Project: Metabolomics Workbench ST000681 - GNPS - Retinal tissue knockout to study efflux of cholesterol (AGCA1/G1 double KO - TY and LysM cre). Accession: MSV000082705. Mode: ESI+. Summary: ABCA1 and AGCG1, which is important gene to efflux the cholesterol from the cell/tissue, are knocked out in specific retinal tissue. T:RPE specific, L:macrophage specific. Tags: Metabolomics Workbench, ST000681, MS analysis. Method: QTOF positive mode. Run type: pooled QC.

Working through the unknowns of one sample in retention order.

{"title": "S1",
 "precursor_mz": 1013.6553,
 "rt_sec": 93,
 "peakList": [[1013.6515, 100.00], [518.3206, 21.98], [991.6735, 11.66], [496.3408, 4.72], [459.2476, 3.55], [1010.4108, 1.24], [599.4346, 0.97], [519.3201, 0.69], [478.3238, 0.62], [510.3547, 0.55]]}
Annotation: Tentative composition C48H100N2NaO14P2+. Estimated probability 0.75.

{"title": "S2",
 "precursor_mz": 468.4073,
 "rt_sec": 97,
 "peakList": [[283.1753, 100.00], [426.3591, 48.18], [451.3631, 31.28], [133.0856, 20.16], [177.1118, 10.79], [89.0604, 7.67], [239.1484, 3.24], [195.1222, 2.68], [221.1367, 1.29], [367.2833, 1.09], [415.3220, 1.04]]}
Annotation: Losses from the precursor: C3H6 to 426.3591. By mass alone: 89.0604 C4H9O2+. No confident formula. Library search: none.

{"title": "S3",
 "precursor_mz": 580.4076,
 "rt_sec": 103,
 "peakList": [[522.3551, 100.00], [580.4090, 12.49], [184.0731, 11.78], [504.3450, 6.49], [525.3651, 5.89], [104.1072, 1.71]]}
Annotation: No confident formula. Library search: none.

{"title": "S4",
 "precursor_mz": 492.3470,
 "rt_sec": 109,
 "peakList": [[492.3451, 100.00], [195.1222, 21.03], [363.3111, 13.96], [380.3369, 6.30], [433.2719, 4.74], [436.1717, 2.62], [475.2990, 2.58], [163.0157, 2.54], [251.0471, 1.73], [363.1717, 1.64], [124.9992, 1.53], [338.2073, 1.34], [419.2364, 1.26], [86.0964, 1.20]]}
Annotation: Losses from the precursor: C3H9N to 433.2719. By mass alone: 86.0964 C5H12N+. No confident formula. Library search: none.

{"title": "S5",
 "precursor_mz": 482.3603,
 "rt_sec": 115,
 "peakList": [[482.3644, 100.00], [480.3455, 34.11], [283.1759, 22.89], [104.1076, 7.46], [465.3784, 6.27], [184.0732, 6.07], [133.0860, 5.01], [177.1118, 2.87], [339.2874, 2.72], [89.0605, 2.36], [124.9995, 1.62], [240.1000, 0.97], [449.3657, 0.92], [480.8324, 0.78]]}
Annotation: By mass alone: 133.0860 C6H13O3+, 104.1076 C5H14NO+. Commonly read as 104.1076 (choline), though other structures fit. No confident formula. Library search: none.

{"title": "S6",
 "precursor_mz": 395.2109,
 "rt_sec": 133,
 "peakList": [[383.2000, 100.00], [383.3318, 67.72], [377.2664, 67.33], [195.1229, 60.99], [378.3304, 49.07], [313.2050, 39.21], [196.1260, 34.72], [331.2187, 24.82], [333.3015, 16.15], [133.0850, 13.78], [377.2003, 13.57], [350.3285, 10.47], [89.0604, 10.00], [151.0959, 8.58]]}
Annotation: Losses from the precursor: H2O to 377.2003. By mass alone: 89.0604 C4H9O2+. No confident formula. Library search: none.

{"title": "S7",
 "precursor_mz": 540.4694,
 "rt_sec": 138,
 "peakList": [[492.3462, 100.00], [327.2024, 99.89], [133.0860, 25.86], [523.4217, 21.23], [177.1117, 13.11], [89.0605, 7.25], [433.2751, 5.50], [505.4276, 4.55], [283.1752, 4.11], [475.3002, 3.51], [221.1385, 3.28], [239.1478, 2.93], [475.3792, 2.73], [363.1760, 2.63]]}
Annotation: By mass alone: 133.0860 C6H13O3+, 89.0605 C4H9O2+. Commonly read as 133.0860 (polyethylene glycol unit), though other structures fit. No confident formula. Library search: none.

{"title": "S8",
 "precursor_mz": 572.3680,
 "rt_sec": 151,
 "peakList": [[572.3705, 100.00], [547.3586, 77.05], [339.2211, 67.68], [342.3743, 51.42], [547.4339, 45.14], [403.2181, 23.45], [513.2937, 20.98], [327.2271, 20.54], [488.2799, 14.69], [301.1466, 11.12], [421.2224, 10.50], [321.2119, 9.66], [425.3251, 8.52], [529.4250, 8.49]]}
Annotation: Tentative composition C28H56NNaO7P+. Another ion of the same compound would help confirm this.

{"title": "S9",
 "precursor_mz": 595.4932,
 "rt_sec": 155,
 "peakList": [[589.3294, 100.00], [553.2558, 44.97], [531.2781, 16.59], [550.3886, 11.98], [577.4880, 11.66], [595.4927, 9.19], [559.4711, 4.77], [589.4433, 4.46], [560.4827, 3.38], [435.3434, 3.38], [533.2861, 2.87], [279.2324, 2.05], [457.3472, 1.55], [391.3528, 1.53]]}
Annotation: Tentative composition C36H67O6+. Much of the strong signal is not assigned to this ion.

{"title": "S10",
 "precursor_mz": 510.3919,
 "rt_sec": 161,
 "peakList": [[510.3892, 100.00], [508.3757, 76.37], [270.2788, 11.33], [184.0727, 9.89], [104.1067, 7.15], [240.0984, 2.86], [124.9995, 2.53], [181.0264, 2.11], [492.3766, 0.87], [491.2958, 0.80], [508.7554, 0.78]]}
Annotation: Ion formula C26H57NO6P+; adduct and structure open.

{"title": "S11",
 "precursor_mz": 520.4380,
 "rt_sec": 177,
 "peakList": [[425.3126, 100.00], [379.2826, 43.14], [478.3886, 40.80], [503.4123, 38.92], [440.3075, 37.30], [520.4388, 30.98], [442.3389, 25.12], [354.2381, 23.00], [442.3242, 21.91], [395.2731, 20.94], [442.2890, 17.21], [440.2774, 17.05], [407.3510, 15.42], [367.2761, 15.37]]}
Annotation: Losses from the precursor: NH3 to 503.4123, C3H6 to 478.3886. No confident formula. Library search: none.

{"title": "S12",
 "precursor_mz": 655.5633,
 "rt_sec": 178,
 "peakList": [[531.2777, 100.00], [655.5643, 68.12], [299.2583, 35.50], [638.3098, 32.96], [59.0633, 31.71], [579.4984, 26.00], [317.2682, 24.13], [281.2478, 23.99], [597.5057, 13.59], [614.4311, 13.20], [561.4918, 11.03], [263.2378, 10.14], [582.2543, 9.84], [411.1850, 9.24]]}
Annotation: Tentative composition C38H75N2O6+. Another ion of the same compound would help confirm this.

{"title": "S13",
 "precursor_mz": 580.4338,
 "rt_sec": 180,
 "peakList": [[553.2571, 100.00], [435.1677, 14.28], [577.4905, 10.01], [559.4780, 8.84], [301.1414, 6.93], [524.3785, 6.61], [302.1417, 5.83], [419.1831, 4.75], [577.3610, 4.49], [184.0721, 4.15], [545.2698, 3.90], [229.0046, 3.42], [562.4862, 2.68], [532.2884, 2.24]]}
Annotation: Tentative composition C30H63NO7P+. Much of the strong signal is not assigned to this ion.

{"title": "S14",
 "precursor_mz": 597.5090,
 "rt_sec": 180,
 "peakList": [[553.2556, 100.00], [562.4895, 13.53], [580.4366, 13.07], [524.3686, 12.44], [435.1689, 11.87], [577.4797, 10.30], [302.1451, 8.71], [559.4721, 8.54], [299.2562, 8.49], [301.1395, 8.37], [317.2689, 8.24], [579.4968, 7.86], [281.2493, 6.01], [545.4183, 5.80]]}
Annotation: Tentative composition C36H69O6+. Another ion of the same compound would help confirm this. Much of the strong signal is not assigned to this ion.

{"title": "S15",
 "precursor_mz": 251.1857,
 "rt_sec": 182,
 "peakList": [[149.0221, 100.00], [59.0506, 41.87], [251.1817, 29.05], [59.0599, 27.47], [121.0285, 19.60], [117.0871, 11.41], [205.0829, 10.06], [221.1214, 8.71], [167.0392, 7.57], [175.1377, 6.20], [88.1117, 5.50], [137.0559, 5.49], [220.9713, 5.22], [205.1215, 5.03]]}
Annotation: By mass alone: 88.1117 C5H14N+, 59.0599 C2H7N2+. No confident formula. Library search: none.

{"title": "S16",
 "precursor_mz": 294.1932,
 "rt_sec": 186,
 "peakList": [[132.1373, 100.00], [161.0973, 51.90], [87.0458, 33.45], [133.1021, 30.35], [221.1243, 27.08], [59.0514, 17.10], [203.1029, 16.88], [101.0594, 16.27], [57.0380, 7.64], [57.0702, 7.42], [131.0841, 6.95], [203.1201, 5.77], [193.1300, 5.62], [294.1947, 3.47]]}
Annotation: By mass alone: 132.1373 C7H18NO+, 57.0702 C4H9+. No confident formula. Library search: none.

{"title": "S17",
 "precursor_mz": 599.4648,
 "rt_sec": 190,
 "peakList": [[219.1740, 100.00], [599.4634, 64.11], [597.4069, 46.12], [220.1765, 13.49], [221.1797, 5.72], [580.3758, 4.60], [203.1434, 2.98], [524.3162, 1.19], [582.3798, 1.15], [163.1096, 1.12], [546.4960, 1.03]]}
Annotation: Tentative composition C36H64NaO5+. Another ion of the same compound would help confirm this. Estimated probability 0.71.
Fragment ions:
  599.4634 C36H64NaO5+ precursor
  219.1740 C15H23O+

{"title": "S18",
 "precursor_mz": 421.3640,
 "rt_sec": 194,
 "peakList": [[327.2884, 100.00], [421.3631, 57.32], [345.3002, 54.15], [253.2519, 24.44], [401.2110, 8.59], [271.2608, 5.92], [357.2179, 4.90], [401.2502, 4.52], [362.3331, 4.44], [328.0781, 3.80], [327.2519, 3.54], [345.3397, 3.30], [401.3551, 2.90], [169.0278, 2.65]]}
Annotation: Ranked ion formulas (unconfirmed): C22H49N2O5+, score 0.24. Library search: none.

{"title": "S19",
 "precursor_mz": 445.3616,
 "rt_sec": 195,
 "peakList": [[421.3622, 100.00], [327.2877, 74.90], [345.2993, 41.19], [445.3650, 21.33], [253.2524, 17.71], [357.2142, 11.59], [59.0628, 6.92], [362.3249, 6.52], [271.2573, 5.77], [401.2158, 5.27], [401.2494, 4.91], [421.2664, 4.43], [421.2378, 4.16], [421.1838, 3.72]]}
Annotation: Ranked ion formulas (unconfirmed): C24H49N2O5+, score 0.20. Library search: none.

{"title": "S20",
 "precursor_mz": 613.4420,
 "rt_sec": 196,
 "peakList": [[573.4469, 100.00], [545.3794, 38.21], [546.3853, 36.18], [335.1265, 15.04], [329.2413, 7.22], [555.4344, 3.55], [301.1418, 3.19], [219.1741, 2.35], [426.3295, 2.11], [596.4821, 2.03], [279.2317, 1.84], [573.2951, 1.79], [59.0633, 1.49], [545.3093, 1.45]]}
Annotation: Losses from the precursor: C5H8 to 545.3794. Ranked ion formulas (unconfirmed): C33H61N2O8+, score 0.24. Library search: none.

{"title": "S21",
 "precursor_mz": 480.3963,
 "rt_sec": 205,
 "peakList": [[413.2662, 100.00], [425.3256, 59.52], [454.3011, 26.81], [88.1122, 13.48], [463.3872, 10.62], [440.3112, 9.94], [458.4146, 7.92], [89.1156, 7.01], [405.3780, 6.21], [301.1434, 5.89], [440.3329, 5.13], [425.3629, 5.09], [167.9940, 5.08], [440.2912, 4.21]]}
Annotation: Tentative composition C29H52NO4+. What was isolated is the M+2 isotope of that ion.

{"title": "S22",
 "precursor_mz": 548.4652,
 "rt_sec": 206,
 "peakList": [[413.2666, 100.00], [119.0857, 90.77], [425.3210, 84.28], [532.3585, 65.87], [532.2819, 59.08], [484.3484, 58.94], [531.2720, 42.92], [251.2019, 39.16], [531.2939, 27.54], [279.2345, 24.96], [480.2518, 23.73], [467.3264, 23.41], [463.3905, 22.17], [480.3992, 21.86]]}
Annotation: By mass alone: 119.0857 C9H11+. No confident formula. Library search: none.

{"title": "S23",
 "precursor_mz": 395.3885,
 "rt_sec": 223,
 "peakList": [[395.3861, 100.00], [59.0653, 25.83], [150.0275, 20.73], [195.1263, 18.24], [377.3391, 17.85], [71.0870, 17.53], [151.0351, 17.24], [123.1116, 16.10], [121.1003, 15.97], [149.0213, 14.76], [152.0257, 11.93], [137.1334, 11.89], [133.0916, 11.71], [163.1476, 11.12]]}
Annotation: By mass alone: 163.1476 C12H19+, 121.1003 C9H13+. No confident formula. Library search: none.

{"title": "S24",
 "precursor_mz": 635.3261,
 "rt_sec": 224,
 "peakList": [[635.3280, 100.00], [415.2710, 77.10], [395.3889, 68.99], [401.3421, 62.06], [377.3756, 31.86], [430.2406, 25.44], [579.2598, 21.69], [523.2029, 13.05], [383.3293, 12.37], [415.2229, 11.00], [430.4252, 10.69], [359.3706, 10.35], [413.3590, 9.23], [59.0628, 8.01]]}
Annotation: Ranked ion formulas (unconfirmed): C34H53O7P2+, score 0.18. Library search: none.

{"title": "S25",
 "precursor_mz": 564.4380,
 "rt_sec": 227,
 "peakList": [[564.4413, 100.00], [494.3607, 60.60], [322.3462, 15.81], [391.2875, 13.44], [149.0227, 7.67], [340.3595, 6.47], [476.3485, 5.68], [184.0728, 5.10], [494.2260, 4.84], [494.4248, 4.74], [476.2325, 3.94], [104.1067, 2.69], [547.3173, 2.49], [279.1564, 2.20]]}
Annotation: Ranked ion formulas (unconfirmed): C32H58N3O5+, score 0.41. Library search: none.

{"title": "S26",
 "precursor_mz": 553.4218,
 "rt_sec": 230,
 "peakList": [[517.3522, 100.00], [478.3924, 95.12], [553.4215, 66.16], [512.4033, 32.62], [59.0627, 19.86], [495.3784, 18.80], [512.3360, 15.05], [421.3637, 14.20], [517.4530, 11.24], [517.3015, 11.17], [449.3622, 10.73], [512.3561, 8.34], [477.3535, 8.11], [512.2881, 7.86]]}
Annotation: Tentative composition C31H57N2O6+. Another ion of the same compound would help confirm this.

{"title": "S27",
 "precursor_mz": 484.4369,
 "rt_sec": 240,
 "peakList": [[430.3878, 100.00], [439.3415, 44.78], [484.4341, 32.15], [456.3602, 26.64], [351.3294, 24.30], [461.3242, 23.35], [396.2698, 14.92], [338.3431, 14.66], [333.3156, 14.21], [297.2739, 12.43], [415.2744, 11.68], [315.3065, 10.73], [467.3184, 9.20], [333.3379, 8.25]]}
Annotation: Tentative composition C29H58NO4+.

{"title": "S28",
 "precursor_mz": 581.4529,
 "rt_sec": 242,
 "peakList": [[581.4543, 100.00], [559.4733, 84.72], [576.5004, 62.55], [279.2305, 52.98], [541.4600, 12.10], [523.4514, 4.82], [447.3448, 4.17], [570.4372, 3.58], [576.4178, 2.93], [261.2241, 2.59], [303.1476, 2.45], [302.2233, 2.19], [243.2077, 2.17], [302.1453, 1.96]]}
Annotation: Ion formula C36H62NaO4+; adduct and structure open. Another ion of the same compound would help confirm this.

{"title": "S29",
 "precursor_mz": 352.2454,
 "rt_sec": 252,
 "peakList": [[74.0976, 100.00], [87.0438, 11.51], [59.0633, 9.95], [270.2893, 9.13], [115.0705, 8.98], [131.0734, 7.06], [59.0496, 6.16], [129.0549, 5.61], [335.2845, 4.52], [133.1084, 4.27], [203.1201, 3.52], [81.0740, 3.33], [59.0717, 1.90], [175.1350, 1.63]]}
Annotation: By mass alone: 129.0549 C6H9O3+, 87.0438 C4H7O2+, 59.0496 C3H7O+. No confident formula. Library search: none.
